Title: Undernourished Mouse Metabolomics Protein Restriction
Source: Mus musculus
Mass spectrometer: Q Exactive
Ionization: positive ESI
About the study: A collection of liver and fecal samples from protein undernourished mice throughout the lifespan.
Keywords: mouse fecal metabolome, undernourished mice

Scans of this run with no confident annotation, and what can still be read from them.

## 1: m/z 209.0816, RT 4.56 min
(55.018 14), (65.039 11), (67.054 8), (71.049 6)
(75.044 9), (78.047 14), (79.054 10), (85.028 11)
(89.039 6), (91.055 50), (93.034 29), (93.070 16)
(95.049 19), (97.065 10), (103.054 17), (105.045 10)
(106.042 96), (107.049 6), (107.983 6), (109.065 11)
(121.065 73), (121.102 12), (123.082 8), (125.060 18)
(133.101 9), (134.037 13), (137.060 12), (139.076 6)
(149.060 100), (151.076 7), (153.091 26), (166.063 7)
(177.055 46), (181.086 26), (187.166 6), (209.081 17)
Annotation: Ion formula C11H13O4+; adduct and structure open. A better scan would help confirm this.
Peak assignments: m/z 209.081 C11H13O4+ precursor; m/z 181.086 C10H13O3+ (CO lost); m/z 177.055 C10H9O3+ (CH4O lost); m/z 153.091 C9H13O2+ (C2O2 lost); m/z 151.076 C9H11O2+ (C2H2O2 lost); m/z 149.060 C9H9O2+ (C2H4O2 lost); m/z 139.076 C8H11O2+ (C3H2O2 lost); m/z 137.060 C8H9O2+ (C3H4O2 lost); m/z 125.060 C7H9O2+ (C4H4O2 lost); m/z 123.082 C8H11O+ (C3H2O3 lost); m/z 121.102 C9H13+ (C2O4 lost); m/z 121.065 C8H9O+ (C3H4O3 lost); m/z 109.065 C7H9O+; m/z 107.049 C7H7O+; m/z 103.054 C8H7+; m/z 97.065 C6H9O+; m/z 95.049 C6H7O+; m/z 93.070 C7H9+; m/z 93.034 C6H5O+; m/z 91.055 C7H7+; m/z 89.039 C7H5+; m/z 85.028 C4H5O2+; m/z 79.054 C6H7+; m/z 75.044 C3H7O2+; m/z 71.049 C4H7O+; m/z 67.054 C5H7+; m/z 65.039 C5H5+; m/z 55.018 C3H3O+

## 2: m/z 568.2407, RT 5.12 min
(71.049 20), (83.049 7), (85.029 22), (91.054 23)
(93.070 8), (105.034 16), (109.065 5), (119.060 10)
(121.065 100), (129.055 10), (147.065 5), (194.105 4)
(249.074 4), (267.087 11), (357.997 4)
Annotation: Likely formula C27H34O12 ([M+NH4]+, ion C27H38NO12+).
Peak assignments: m/z 267.087 C13H15O6+; m/z 249.074 C13H13O5+; m/z 147.065 C6H11O4+; m/z 129.055 C6H9O3+; m/z 121.065 C8H9O+; m/z 109.065 C7H9O+; m/z 105.034 C7H5O+; m/z 93.070 C7H9+; m/z 91.054 C7H7+; m/z 85.029 C4H5O2+; m/z 83.049 C5H7O+; m/z 71.049 C4H7O+

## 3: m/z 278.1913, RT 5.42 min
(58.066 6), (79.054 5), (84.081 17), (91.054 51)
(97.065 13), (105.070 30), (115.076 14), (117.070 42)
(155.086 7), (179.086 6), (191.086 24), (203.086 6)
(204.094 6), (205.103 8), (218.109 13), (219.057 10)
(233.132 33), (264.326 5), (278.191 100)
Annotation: Ion formula C20H24N+; adduct and structure open. Class: Dibenzocycloheptenes. A better scan would help confirm this.
Peak assignments: m/z 278.191 C20H24N+ precursor; m/z 233.132 C18H17+ (C2H7N lost); m/z 205.103 C16H13+ (C4H11N lost); m/z 191.086 C15H11+ (C5H13N lost); m/z 179.086 C14H11+ (C6H13N lost); m/z 155.086 C12H11+; m/z 117.070 C9H9+; m/z 105.070 C8H9+; m/z 91.054 C7H7+; m/z 84.081 C5H10N+; m/z 79.054 C6H7+; m/z 58.066 C3H8N+

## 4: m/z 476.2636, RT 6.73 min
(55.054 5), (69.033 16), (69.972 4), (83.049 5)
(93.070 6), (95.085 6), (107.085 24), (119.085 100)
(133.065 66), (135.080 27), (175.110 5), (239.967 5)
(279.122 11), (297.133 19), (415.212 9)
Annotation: Tentative composition C26H38NO7+. A better scan would help confirm this.
Peak assignments: m/z 415.212 C24H31O6+ (C2H7NO lost); m/z 297.133 C15H21O6+; m/z 279.122 C15H19O5+; m/z 135.080 C9H11O+; m/z 133.065 C9H9O+; m/z 119.085 C9H11+; m/z 107.085 C8H11+; m/z 95.085 C7H11+; m/z 93.070 C7H9+; m/z 83.049 C5H7O+; m/z 69.033 C4H5O+; m/z 55.054 C4H7+

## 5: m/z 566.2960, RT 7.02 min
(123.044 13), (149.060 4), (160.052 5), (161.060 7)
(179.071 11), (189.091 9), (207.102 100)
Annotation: Ranked ion formulas (unconfirmed): C29H44NO10+ (score 0.21, explains 92%).

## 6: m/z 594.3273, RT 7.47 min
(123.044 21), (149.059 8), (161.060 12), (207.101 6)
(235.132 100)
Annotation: Ranked ion formulas (unconfirmed): C31H48NO10+ (score 0.17, explains 92%).

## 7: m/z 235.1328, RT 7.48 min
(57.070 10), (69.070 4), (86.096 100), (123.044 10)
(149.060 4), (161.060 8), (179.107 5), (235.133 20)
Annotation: Fragments with one fitting formula: 86.096 C5H12N+, 57.070 C4H9+. Commonly read as 86.096 (leucine or isoleucine immonium), though other structures fit.

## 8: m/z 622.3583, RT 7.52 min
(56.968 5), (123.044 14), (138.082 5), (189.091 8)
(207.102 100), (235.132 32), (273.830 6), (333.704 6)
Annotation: Ranked ion formulas (unconfirmed): C33H52NO10+ (score 0.11, explains 70%).
